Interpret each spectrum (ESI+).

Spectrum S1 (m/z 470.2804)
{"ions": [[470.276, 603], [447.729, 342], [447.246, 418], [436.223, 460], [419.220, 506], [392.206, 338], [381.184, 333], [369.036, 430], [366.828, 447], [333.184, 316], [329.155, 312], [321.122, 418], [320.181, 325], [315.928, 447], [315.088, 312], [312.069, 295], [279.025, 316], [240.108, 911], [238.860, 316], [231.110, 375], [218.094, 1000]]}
Best ion formula, uncertain: C30H36N3O2+. This scan alone may not settle the call. Eluted at 3.8 min.

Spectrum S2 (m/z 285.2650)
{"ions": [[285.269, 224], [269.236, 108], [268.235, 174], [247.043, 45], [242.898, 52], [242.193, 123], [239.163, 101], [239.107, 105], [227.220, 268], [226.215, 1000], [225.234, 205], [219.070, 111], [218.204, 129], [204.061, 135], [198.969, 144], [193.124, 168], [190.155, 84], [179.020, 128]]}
Best ion formula, uncertain: C15H33N4O+. This scan alone may not settle the call. Eluted at 4.6 min.

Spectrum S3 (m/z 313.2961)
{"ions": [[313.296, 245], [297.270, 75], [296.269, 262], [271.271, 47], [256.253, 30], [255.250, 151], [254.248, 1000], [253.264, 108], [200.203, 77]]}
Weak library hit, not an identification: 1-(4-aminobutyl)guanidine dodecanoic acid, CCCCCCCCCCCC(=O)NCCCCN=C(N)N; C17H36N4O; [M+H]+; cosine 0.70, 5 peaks. Ranked ion formulas (unconfirmed): C17H37N4O+ (44% of fragment height). Top candidate: [M+H]+ of C17H36N4O. Assuming C17H37N4O+: assigned ions: 296.269 C17H34N3O+, 254.248 C16H32NO+, 253.264 C16H33N2+. Mass differences fit NH3 to 296.269. Eluted at 5.3 min.

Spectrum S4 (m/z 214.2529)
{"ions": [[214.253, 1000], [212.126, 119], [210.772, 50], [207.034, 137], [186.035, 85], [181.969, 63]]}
Best ion formula, uncertain: C14H32N+. Eluted at 5.6 min.

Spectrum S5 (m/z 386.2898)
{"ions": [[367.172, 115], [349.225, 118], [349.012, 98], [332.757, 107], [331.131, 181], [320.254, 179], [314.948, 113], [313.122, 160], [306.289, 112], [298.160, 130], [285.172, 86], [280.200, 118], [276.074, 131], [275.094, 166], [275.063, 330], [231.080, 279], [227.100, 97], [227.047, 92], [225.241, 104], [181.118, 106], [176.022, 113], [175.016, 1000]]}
Best ion formula, uncertain: C21H40NO5+. Another ion of the same compound would help confirm this. Some main peaks are unassigned, so the spectrum may be mixed. Eluted at 5.8 min.

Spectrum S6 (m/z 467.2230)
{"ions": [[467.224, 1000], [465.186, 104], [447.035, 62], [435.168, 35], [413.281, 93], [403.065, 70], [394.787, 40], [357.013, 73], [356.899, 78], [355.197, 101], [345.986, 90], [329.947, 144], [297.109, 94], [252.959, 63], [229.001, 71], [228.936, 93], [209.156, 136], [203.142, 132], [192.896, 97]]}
Best ion formula, uncertain: C22H36NaO9+. Another ion of the same compound would help confirm this. Eluted at 6.0 min.

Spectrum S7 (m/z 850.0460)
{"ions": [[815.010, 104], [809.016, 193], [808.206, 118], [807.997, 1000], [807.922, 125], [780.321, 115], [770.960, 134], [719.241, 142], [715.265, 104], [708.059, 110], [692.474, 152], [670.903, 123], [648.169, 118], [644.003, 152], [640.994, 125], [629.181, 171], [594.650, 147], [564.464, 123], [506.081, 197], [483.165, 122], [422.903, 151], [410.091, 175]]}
Mass differences fit H2O + NH3 to 815.010, C3H6 to 807.997. Eluted at 6.4 min.

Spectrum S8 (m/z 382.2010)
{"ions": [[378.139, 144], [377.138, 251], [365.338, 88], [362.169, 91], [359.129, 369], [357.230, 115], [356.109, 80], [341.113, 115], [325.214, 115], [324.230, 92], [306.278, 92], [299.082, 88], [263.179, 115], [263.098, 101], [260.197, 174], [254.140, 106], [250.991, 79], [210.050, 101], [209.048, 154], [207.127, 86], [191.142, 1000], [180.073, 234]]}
Best ion formula, uncertain: C23H28NO4+. Some main peaks are unassigned, so the spectrum may be mixed. Eluted at 7.1 min.

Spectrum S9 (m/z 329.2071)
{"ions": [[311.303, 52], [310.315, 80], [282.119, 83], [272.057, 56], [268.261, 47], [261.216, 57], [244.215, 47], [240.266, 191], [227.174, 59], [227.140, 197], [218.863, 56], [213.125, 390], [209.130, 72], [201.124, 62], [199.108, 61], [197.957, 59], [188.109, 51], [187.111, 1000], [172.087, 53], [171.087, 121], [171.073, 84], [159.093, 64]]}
No confident match or formula. Eluted at 7.3 min.

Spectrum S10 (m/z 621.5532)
{"ions": [[619.420, 56], [619.363, 55], [586.314, 77], [521.052, 61], [481.123, 55], [477.980, 60], [465.258, 64], [462.955, 61], [462.187, 56], [448.098, 65], [425.239, 54], [421.259, 63], [368.108, 74], [349.021, 107], [324.198, 59], [323.273, 229], [323.207, 69], [322.271, 1000, "C18H37NNaO2+"], [321.237, 179], [283.260, 77], [283.205, 64], [225.996, 74]]}
Best ion formula, uncertain: C36H74N2NaO4+. Eluted at 7.5 min.

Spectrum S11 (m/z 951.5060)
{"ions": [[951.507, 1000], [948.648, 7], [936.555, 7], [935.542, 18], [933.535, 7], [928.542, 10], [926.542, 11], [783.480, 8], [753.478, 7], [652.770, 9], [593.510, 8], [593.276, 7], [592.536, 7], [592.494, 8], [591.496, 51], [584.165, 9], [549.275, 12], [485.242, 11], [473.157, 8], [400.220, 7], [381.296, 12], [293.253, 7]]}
Best ion formula, uncertain: C48H80KO16+. Another ion of the same compound would help confirm this. Eluted at 8.7 min.

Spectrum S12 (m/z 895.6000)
{"ions": [[835.477, 248], [537.483, 94], [526.101, 83], [491.237, 88], [349.144, 93], [342.120, 204], [341.112, 666], [327.098, 180], [323.099, 1000], [309.086, 169, "C17H13N2O4+"], [305.087, 244, "C12H17O9+"], [291.070, 321, "C11H15O9+"], [285.068, 82], [284.056, 725, "C15H10NO5+"], [266.040, 385], [263.073, 137], [248.029, 141], [208.125, 113], [206.019, 119], [198.054, 631, "C12H8NO2+"], [193.096, 117, "C10H13N2O2+"], [182.112, 87]]}
Best ion formula, uncertain: C45H88N2O13P+. Another ion of the same compound would help confirm this. Eluted at 9.0 min.

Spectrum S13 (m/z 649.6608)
{"ions": [[647.419, 204], [646.437, 142], [591.427, 47], [590.391, 139], [587.409, 74], [586.394, 80], [568.422, 63], [538.345, 56], [535.296, 40], [489.415, 48], [480.246, 45], [474.285, 56], [396.276, 60], [363.145, 67], [338.340, 152, "C22H44NO+"], [315.102, 46], [314.338, 51], [313.327, 173], [312.326, 1000, "C20H42NO+"], [284.151, 51], [280.152, 43], [189.130, 59]]}
Best ion formula, uncertain: C42H85N2O2+. Eluted at 9.2 min.

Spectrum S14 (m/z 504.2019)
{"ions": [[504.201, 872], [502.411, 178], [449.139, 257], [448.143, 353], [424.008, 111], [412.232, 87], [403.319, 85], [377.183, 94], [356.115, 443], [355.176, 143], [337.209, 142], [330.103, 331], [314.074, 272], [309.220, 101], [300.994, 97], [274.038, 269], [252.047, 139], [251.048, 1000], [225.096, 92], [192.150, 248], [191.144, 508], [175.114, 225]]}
Best ion formula, uncertain: C29H30NO7+. Possibly formed in the source. Eluted at 9.6 min.

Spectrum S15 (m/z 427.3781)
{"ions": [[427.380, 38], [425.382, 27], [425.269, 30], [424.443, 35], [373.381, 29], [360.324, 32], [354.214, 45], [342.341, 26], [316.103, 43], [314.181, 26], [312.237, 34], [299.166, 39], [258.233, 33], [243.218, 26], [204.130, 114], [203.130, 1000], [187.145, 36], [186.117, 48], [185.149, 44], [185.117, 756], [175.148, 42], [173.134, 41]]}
Best ion formula, uncertain: C26H51O4+. Some main peaks are unassigned, so the spectrum may be mixed. Eluted at 10.1 min.

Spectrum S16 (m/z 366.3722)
{"ions": [[366.376, 86, "precursor"], [364.348, 29], [364.321, 38], [312.329, 46], [306.157, 20], [302.304, 22], [286.303, 27], [285.295, 158], [284.295, 1000, "C18H38NO+ loss of C6H10"], [274.060, 34], [263.069, 28], [230.066, 31], [167.994, 41]]}
Ion C24H48NO+, likely [M+H]+ of C24H47NO; structure open. This scan alone may not settle the call. Eluted at 10.6 min.
Ranked candidates for C24H47NO [M+H]+: N-cyclohexyloctadecanamide, CCCCCCCCCCCCCCCCCC(=O)NC1CCCCC1 23%; other 77%

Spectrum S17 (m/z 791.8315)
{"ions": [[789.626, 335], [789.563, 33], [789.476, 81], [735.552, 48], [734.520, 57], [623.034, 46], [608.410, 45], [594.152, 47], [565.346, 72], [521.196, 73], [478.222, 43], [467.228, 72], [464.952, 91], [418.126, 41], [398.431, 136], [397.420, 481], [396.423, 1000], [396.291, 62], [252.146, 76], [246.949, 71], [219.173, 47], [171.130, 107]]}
Best ion formula, uncertain: C52H107N2O2+. Another ion of the same compound would help confirm this. Eluted at 10.8 min.

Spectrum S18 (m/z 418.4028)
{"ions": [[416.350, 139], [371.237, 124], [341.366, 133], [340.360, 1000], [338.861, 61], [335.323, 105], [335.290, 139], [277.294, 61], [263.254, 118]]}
Best ion formula, uncertain: C26H53NNaO+. Another ion of the same compound would help confirm this. Eluted at 10.8 min.

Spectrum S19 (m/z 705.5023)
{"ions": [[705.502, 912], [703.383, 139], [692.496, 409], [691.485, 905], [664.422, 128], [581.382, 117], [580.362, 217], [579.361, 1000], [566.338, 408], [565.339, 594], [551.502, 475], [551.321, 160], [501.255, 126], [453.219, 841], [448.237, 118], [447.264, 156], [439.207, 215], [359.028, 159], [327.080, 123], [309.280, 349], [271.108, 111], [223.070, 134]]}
Best ion formula, uncertain: C45H70O4P+. This scan alone may not settle the call. Eluted at 11.0 min.

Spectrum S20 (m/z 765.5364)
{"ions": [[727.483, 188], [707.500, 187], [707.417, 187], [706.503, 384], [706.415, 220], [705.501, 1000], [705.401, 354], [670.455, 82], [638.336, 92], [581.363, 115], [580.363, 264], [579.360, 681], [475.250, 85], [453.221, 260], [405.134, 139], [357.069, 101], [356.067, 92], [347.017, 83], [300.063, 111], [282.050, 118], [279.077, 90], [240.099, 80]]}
Best ion formula, uncertain: C42H79NaO8P+. Another ion of the same compound would help confirm this. Some main peaks are unassigned, so the spectrum may be mixed. Eluted at 11.3 min.

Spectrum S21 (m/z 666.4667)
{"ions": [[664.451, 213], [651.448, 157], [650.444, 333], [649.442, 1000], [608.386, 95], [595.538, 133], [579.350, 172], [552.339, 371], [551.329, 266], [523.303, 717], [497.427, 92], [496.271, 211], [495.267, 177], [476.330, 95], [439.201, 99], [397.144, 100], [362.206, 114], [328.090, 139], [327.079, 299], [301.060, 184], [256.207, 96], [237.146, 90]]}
Ranked ion formulas (unconfirmed): C36H64N3O8+ (66% of fragment height). Assuming C36H64N3O8+: assigned ions: 649.442 C36H61N2O8+, 523.303 C27H43N2O8+, 495.267 C25H39N2O8+, 362.206 C19H28N3O4+, 256.207 C18H26N+. Mass differences fit NH3 to 649.442. Eluted at 11.6 min.

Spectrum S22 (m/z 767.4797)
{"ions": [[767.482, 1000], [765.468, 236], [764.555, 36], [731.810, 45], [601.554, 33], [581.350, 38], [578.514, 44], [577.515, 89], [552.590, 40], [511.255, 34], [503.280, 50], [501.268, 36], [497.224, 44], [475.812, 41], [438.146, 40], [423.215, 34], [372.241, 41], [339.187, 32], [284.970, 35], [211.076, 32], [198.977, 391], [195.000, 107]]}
Best ion formula, uncertain: C40H73NaO10P+. This scan alone may not settle the call. Eluted at 12.1 min.

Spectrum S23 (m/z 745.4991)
{"ions": [[745.501, 160, "precursor"], [743.579, 225], [743.506, 82], [742.501, 294], [741.500, 135], [575.497, 21], [574.492, 47], [573.484, 74], [571.483, 20], [553.512, 30], [552.507, 107], [551.501, 267], [550.488, 28], [549.491, 57], [429.240, 25], [419.221, 50, "C20H36O7P+"], [299.260, 22], [196.007, 23], [195.004, 1000, "C3H9NaO6P+"]]}
Ion C38H75NaO10P+, likely [M+Na]+ of C38H75O10P; structure open. Eluted at 12.1 min.

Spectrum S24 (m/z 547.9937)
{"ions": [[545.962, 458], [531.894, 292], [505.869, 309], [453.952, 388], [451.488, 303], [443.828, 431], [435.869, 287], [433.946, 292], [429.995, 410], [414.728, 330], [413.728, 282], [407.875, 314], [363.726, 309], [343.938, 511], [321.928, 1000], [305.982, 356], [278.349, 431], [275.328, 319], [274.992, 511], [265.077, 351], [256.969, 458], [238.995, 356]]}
Reads as inorganic or metal-containing ion. Eluted at 12.5 min.

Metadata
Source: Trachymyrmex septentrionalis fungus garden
Mass spectrometer: maXis
Study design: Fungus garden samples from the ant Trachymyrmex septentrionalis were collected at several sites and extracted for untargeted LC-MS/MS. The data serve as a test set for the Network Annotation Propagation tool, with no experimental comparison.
Method: C18 reversed phase, ESI, maXis Q-TOF
Extract: dichloromethane/methanol
Material: fungus garden
Project: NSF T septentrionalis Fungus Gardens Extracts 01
